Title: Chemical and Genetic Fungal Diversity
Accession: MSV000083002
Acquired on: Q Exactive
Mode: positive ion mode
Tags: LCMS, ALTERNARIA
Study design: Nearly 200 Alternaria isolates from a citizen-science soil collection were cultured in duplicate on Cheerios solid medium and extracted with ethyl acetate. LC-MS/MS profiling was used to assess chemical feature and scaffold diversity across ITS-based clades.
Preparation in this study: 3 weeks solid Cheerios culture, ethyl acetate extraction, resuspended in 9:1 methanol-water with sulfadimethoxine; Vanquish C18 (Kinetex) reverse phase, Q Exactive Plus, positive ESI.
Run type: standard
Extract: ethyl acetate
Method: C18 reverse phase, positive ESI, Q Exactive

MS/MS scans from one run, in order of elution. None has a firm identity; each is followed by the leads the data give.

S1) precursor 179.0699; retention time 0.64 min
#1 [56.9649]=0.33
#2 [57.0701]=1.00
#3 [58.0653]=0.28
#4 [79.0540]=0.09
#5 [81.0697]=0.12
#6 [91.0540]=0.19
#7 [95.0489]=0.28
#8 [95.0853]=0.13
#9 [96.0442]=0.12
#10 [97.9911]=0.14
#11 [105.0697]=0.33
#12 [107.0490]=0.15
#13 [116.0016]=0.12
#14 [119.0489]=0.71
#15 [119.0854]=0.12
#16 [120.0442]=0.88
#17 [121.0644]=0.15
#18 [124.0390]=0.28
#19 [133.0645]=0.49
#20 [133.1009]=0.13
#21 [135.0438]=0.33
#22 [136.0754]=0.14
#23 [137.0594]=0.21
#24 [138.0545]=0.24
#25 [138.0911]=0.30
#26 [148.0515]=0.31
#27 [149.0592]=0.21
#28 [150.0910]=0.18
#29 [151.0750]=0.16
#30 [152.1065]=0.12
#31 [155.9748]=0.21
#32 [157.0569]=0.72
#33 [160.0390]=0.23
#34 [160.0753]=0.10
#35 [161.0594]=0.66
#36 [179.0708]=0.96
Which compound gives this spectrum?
Likely formula C10H10O3 ([M+H]+, ion C10H11O3+).

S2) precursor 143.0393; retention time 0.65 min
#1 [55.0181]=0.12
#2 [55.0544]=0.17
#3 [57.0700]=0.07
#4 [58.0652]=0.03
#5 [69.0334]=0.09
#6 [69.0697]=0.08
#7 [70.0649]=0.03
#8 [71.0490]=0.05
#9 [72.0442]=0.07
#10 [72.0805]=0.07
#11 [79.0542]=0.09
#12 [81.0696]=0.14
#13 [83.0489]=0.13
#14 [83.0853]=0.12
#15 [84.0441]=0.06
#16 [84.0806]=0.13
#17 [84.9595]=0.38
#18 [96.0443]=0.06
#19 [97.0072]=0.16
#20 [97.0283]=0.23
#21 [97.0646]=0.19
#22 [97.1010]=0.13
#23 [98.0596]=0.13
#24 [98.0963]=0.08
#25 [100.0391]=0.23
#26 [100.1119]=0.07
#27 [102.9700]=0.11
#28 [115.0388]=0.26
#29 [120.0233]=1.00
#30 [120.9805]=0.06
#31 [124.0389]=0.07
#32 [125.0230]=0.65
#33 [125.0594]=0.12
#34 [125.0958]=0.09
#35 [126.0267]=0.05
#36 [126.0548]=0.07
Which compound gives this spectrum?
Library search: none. No formula scored well. Small ions: 98.0596 C5H8NO+, 97.0646 C6H9O+, 83.0489 C5H7O+, 81.0696 C6H9+, 79.0542 C6H7+, 72.0442 C3H6NO+, 69.0697 C5H9+, 69.0334 C4H5O+.

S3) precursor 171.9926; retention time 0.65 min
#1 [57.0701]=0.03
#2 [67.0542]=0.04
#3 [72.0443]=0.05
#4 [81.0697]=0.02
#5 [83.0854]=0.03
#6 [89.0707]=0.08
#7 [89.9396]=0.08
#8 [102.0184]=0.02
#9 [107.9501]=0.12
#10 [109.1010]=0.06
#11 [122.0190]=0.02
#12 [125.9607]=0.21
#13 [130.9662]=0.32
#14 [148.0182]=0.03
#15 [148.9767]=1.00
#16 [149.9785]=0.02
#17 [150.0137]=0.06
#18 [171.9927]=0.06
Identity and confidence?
Likely inorganic or metal-containing ion. Estimated probability 0.80.

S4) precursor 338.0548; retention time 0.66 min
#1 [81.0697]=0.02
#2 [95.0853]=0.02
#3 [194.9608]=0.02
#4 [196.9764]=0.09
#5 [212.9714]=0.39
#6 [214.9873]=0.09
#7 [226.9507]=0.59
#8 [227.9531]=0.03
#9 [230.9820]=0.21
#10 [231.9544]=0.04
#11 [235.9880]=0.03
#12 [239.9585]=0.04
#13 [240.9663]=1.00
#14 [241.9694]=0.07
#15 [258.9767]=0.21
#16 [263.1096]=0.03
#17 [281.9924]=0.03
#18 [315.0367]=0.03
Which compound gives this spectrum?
Likely inorganic or metal-containing ion. Estimated probability 0.80.

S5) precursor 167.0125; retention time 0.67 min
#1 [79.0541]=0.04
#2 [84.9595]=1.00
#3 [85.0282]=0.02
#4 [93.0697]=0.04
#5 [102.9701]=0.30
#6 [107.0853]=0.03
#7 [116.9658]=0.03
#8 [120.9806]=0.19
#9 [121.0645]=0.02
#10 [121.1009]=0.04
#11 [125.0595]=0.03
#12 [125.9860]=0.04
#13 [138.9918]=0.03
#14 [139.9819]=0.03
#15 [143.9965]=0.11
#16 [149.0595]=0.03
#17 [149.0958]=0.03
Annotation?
Likely inorganic or metal-containing ion. Estimated probability 0.80.

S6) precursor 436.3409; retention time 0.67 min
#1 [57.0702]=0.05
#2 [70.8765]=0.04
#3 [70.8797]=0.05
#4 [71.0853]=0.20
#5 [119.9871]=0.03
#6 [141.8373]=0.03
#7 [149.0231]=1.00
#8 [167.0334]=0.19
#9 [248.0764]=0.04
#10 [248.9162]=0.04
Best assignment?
Likely formula C26H42O4 ([M+NH4]+, ion C26H46NO4+). Estimated probability 0.92.
Possible structures for C26H42O4 [M+NH4]+ (probability): Dinonyl phthalate, CCCCCCCCCOC(=O)c1ccccc1C(=O)OCCCCCCCCC: 0.11; Octyl decyl phthalate, CCCCCCCCCCOC(=O)c1ccccc1C(=O)OCCCCCCCC: 0.05; 1-O-heptyl 2-O-undecyl benzene-1,2-dicarboxylate, CCCCCCCCCCCOC(=O)c1ccccc1C(=O)OCCCCCCC: 0.04; bis(2-ethylheptyl) benzene-1,2-dicarboxylate, CCCCCC(CC)COC(=O)c1ccccc1C(=O)OCC(CC)CCCCC: 0.03; none of these: 0.77

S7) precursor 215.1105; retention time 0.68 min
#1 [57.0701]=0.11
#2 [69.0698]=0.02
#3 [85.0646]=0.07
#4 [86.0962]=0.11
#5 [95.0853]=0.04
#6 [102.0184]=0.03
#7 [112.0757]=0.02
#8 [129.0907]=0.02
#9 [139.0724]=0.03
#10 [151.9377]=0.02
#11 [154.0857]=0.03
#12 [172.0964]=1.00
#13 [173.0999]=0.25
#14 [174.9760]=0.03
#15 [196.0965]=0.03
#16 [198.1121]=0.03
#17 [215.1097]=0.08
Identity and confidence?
Ion formula C10H16NO4+; adduct and structure open. The selected precursor is its M+1 isotope peak. Estimated probability 0.97.

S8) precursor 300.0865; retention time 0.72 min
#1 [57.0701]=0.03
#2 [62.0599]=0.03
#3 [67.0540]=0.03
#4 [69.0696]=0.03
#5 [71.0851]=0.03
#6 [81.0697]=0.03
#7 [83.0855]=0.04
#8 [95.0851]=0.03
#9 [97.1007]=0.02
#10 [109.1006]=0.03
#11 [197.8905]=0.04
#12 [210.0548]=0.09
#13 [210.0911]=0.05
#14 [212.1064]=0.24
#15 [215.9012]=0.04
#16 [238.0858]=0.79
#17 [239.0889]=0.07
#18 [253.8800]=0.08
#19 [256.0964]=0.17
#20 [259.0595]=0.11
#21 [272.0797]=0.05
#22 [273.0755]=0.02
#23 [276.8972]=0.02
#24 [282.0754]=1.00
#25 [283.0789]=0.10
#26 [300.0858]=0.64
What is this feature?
Likely formula C16H13NO5 ([M+H]+, ion C16H14NO5+). Estimated probability 0.89.

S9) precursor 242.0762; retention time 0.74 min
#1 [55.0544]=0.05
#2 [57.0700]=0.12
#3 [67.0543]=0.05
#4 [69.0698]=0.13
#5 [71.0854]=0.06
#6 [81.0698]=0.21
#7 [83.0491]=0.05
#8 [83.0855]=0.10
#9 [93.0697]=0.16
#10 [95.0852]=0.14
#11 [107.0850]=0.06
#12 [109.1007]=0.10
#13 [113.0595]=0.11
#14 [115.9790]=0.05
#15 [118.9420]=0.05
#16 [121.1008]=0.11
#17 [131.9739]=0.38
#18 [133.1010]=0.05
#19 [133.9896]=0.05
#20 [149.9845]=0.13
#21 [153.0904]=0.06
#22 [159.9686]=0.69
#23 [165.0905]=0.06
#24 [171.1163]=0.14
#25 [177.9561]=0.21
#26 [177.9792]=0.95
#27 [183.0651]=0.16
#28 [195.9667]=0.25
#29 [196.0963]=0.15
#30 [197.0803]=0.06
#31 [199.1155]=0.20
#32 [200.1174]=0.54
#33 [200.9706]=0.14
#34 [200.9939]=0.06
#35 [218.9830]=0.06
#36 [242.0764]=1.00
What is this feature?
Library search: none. No formula scored well. Small ions: 113.0595 C6H9O2+, 83.0491 C5H7O+, 57.0700 C4H9+, 55.0544 C4H7+.

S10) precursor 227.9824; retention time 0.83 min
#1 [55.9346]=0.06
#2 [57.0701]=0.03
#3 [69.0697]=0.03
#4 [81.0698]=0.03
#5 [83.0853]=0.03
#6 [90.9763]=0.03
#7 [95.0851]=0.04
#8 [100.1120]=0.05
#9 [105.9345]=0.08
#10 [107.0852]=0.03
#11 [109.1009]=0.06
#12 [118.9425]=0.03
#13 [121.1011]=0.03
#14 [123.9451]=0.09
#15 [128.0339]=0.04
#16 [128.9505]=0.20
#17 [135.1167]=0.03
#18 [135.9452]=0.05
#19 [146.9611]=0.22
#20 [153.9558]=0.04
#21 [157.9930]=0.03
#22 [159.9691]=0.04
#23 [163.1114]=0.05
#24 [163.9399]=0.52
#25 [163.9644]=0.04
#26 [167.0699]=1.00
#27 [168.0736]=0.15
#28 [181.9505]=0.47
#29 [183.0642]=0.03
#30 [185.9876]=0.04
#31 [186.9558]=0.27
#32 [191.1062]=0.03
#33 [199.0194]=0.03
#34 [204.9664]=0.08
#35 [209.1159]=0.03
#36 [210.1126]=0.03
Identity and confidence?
Likely iron adduct ion: FeC6H8N2O4+. Estimated probability 0.87.

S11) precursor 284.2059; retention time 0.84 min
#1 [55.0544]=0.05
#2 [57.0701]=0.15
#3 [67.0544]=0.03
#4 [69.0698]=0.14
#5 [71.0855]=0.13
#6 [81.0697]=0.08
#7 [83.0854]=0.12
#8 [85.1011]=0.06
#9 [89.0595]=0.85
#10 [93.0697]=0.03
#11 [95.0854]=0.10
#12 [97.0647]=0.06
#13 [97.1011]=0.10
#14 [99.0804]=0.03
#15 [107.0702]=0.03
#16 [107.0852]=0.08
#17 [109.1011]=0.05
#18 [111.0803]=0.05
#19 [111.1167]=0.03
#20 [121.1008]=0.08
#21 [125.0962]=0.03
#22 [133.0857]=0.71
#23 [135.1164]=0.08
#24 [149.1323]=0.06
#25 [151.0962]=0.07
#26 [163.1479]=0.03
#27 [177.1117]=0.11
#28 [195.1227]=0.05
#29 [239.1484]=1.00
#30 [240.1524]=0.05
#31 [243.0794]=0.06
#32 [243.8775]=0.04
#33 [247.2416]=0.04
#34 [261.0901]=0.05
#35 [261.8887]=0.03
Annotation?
[M+NH4]+ of C12H26O6; best candidate, uncertain: 3,6,9,12,15-Pentaoxaheptadecan-1-ol, CCOCCOCCOCCOCCOCCO. Likely class: Organooxygen compounds. Estimated probability 0.51.
Possible structures for C12H26O6 [M+NH4]+ (probability): 3,6,9,12,15-Pentaoxaheptadecan-1-ol, CCOCCOCCOCCOCCOCCO: 0.51; none of these: 0.49

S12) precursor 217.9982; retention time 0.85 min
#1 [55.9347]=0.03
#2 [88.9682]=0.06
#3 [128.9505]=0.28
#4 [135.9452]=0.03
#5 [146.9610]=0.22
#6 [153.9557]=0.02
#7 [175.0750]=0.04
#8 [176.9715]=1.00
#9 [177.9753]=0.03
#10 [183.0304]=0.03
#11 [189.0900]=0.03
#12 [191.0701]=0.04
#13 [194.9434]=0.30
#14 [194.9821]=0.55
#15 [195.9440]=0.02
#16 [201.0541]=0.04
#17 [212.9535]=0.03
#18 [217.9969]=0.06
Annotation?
Likely inorganic or metal-containing ion. Estimated probability 0.80.

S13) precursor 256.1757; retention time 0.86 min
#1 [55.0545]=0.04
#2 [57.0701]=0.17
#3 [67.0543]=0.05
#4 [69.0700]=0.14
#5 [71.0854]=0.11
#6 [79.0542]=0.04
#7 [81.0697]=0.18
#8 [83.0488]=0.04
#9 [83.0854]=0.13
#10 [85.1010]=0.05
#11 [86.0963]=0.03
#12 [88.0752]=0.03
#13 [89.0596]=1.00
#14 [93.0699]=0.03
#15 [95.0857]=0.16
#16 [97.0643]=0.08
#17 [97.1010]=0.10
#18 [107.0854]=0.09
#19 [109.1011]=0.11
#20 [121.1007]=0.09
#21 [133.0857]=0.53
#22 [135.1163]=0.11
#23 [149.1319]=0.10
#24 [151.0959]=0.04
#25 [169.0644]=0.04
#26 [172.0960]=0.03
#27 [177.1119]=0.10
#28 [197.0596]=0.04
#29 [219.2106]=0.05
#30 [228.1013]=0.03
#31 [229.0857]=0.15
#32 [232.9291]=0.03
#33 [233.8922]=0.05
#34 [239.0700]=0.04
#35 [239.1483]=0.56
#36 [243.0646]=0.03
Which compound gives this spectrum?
[M+NH4]+ of C10H22O6; best candidate, uncertain: pentaethylene glycol, OCCOCCOCCOCCOCCO. Estimated probability 0.50.
Possible structures for C10H22O6 [M+NH4]+ (probability): pentaethylene glycol, OCCOCCOCCOCCOCCO: 0.50; none of these: 0.50

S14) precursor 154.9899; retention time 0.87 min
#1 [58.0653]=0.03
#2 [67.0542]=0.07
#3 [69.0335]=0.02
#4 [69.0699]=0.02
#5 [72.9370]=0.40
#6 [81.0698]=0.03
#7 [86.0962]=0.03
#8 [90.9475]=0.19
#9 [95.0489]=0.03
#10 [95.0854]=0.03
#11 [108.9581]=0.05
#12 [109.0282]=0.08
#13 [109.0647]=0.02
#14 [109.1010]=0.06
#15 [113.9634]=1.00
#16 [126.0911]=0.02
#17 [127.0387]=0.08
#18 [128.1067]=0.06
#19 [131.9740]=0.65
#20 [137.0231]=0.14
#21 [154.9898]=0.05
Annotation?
Likely inorganic or metal-containing ion. Estimated probability 0.80.

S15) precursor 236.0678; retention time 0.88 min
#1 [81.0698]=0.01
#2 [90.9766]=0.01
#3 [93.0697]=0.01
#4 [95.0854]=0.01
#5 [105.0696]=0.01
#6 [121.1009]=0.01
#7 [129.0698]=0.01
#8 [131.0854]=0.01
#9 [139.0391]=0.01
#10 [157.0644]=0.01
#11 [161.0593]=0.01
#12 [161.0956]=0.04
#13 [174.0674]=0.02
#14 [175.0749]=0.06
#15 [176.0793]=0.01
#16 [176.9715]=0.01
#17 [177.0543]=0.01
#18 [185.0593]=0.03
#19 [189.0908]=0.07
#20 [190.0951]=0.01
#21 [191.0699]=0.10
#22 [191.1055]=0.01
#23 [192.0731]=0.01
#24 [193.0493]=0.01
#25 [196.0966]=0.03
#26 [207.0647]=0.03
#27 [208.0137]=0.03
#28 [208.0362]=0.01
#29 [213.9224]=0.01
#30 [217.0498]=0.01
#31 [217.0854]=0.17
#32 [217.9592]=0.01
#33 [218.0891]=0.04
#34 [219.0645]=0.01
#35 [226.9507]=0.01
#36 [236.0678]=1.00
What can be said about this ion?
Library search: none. No formula scored well. Small ions: 129.0698 C10H9+, 95.0854 C7H11+, 81.0698 C6H9+.

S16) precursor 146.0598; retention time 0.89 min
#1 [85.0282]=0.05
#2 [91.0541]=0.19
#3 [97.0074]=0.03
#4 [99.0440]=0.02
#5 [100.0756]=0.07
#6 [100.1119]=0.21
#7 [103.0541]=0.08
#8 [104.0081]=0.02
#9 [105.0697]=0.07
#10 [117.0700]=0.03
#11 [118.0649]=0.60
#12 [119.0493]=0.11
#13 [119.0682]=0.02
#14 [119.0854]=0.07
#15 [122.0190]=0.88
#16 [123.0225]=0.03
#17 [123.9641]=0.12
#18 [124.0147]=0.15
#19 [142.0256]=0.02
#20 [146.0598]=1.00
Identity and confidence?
Tentative composition C9H8NO+.
